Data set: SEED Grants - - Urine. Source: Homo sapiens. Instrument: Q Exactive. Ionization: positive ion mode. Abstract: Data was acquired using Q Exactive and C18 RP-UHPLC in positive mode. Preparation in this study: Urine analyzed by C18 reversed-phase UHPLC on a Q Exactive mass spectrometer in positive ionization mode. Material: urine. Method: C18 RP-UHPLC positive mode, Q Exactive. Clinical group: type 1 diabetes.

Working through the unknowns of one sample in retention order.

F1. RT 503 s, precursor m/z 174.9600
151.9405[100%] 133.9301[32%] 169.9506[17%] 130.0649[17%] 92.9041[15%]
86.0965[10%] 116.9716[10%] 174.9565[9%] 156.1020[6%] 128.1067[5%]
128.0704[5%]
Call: Likely inorganic or metal-containing ion. This scan alone may not settle the call. (p = 0.78)

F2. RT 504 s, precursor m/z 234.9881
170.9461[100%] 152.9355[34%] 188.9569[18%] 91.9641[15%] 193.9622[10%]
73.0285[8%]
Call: Likely inorganic or metal-containing ion. (p = 0.80)

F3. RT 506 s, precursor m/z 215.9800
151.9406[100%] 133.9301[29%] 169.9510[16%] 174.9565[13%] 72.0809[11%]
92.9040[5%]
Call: Likely inorganic or metal-containing ion. (p = 0.80)

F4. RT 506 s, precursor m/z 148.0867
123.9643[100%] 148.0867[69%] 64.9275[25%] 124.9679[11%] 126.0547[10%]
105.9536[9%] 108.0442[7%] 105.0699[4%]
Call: Ion formula probably C8H10N3+. Another ion of the same compound would help confirm this. Much of the strong signal is not assigned to this ion.

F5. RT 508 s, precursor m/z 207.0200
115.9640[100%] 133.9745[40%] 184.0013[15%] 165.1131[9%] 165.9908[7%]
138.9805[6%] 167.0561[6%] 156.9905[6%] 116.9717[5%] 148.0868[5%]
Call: Likely inorganic or metal-containing ion. This scan alone may not settle the call. (p = 0.78)

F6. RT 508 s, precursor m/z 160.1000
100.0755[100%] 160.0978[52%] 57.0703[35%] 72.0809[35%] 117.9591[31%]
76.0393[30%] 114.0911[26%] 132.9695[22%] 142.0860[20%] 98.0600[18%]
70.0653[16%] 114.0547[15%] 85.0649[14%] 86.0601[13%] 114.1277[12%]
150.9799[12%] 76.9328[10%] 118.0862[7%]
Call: Not annotated.

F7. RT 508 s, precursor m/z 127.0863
127.0866[100%](C6H11N2O+ precursor) 108.0443[90%] 59.0608[55%](C2H7N2+) 86.0600[52%](C4H8NO+) 85.0761[51%](C4H9N2+)
85.0397[48%](C3H5N2O+) 82.0652[42%](C5H8N+) 69.0337[32%](C4H5O+) 81.0336[29%](C5H5O+) 99.0442[27%]
84.0808[24%](C5H10N+) 110.0601[24%](C6H8NO+) 109.0396[22%] 71.0494[19%](C4H7O+) 80.0497[19%](C5H6N+)
58.0656[17%](C3H8N+) 109.0761[16%](C6H9N2+) 81.0447[14%](C4H5N2+)
Call: Ion formula C6H11N2O+; adduct and structure open. (p = 0.99)

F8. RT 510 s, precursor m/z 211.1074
211.1075[100%](C10H15N2O3+ precursor) 70.0654[21%](C4H8N+) 86.0600[18%](C4H8NO+) 98.0599[7%](C5H8NO+) 114.0549[5%](C5H8NO2+)
194.0924[2%] 119.9571[1%] 68.0497[1%](C4H6N+) 164.0819[1%]
Call: [M+H]+ of C10H14N2O3; a weak lead is Cyclic-Pro-hyp, O=C1C2CC(O)CN2C(=O)C2CCCN12 or something close to it. Likely class: Carboxylic acids and derivatives. (p = 0.61).
Structure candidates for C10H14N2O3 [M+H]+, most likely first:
  61% Cyclic-Pro-hyp, O=C1C2CC(O)CN2C(=O)C2CCCN12
  39% not listed

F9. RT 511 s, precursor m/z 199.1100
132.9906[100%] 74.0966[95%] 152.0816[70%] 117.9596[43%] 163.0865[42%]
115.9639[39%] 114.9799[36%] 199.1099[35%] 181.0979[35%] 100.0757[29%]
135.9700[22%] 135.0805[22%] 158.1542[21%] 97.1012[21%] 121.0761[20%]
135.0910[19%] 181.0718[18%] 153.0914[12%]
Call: Small ions: 153.0914 C9H13O2+, 135.0805 C9H11O+, 121.0761 C7H9N2+, 97.1012 C7H13+, 74.0966 C4H12N+.

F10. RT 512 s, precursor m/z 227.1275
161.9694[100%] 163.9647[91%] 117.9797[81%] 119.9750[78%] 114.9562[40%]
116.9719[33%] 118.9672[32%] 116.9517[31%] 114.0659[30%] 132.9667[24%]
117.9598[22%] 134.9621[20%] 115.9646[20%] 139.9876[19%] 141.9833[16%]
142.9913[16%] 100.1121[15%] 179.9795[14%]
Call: No annotation.

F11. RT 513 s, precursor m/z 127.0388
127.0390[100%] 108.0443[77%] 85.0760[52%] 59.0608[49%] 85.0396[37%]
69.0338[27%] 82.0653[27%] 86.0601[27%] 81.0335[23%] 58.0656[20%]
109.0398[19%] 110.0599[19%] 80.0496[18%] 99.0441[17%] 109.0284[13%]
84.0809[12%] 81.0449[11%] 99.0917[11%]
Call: Precursor loses H2O to 109.0284, CO to 99.0441, CH2O2 to 81.0335. Small ions: 109.0284 C6H5O2+, 99.0441 C5H7O2+, 85.0396 C3H5N2O+, 81.0449 C4H5N2+, 81.0335 C5H5O+, 69.0338 C4H5O+.

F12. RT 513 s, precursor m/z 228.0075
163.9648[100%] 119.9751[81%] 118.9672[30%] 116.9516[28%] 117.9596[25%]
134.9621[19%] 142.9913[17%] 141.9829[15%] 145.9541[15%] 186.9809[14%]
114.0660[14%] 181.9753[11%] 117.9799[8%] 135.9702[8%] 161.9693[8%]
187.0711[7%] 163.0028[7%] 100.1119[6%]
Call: Likely inorganic or metal-containing ion. (p = 0.80)

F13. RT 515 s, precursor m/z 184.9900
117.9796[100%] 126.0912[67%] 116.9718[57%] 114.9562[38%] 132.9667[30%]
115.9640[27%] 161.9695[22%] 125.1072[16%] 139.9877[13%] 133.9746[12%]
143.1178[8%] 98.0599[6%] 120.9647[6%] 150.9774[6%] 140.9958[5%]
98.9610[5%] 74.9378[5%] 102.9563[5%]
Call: Likely inorganic or metal-containing ion. (p = 0.80)

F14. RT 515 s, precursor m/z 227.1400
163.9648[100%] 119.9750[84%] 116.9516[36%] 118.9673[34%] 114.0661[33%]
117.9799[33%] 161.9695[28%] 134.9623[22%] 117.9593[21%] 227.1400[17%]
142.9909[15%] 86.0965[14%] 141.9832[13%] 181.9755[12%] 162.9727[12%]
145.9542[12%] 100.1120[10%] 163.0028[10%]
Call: Small ions: 100.1120 C6H14N+, 86.0965 C5H12N+.

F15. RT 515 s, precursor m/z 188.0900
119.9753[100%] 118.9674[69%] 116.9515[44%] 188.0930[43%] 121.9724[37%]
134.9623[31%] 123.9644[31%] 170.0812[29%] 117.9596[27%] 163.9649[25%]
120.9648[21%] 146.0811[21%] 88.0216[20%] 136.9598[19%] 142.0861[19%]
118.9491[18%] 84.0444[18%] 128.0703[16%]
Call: Small ions: 170.0812 C8H12NO3+, 146.0811 C6H12NO3+, 142.0861 C7H12NO2+, 84.0444 C4H6NO+.

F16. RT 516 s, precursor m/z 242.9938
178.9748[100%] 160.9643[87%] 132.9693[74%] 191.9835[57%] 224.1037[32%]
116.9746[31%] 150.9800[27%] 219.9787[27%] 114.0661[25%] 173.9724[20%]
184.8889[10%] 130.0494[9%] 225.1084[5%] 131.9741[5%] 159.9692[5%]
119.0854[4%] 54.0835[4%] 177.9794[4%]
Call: Likely inorganic or metal-containing ion. (p = 0.80)

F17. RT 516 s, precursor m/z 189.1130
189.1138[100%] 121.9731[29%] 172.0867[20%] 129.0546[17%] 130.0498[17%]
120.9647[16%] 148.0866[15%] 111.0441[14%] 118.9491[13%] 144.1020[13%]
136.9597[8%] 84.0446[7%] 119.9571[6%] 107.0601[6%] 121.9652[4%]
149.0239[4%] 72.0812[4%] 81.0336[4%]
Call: Likely inorganic or metal-containing ion. This scan alone may not settle the call. (p = 0.78)

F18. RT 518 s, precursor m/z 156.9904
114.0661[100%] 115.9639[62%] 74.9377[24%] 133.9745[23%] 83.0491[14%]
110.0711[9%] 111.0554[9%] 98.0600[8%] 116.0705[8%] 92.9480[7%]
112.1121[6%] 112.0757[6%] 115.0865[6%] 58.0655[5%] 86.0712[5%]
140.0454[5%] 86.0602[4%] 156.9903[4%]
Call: Not annotated.

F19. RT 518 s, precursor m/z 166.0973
124.0868[100%](C6H10N3+) 166.0971[60%](C8H12N3O+ precursor) 125.0820[41%] 120.0806[29%] 83.0604[21%](C4H7N2+)
124.0505[17%](C5H6N3O+) 148.0867[15%](C8H10N3+) 125.0710[13%](C6H9N2O+) 142.9668[11%] 84.9595[10%]
142.0612[8%] 107.0605[7%](C6H7N2+) 59.0608[7%](C2H7N2+) 149.0821[6%] 149.0706[6%](C8H9N2O+)
108.0443[5%](C6H6NO+) 109.0758[4%](C6H9N2+)
Call: Likely formula C8H11N3O ([M+H]+, ion C8H12N3O+). (p = 0.85).
Structure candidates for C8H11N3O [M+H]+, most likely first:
  9% N-(2,5-dimethylpyrimidin-4-yl)acetamide, CC(=O)Nc1nc(C)ncc1C (in silico)
  4% CC(=O)Nc1cnc(C)nc1C (in silico)
  4% CC(=O)Nc1nc(C)cnc1C (in silico)
  83% not listed

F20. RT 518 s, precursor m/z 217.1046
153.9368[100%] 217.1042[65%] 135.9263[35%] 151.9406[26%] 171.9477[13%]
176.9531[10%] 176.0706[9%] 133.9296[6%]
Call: Likely inorganic or metal-containing ion. (p = 0.80)

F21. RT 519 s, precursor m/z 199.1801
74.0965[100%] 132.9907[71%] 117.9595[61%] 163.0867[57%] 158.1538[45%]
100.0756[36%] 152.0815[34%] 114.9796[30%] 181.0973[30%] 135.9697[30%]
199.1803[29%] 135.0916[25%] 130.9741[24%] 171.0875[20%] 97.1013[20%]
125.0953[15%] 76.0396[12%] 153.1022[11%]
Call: Ion formula C11H23N2O+; adduct and structure open. This scan alone may not settle the call. Much of the strong signal is not assigned to this ion.

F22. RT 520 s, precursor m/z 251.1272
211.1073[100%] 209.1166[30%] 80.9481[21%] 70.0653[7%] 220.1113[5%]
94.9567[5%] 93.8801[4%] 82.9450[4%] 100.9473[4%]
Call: Precursor loses C2H2O to 209.1166. Small ions: 70.0653 C4H8N+.

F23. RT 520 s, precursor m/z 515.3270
403.2025[100%](C23H32O4P+) 347.1408[52%](C19H24O4P+) 459.2663[37%](C27H40O4P+) 291.0770[36%](C15H16O4P+) 515.3238[14%](C31H48O4P+ precursor)
197.0354[9%](C9H10O3P+) 241.8633[9%] 181.1558[8%] 139.9716[8%] 219.9440[8%]
94.8997[8%] 57.0703[8%](C4H9+) 380.9957[7%] 52.9292[5%]
Call: Likely formula C31H47O4P ([M+H]+, ion C31H48O4P+). (p = 0.82)

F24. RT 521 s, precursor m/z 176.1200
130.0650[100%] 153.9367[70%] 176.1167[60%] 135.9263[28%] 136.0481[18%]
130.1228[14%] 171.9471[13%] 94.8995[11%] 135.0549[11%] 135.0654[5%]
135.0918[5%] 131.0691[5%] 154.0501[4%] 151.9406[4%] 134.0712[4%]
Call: Small ions: 135.0918 C8H11N2+, 130.0650 C9H8N+.

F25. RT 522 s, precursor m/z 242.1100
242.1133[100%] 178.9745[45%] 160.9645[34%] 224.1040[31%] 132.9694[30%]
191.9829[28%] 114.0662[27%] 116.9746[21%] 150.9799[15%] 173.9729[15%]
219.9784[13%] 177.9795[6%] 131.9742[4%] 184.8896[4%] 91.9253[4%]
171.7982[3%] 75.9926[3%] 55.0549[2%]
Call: Small ions: 114.0662 C4H8N3O+, 55.0549 C4H7+.
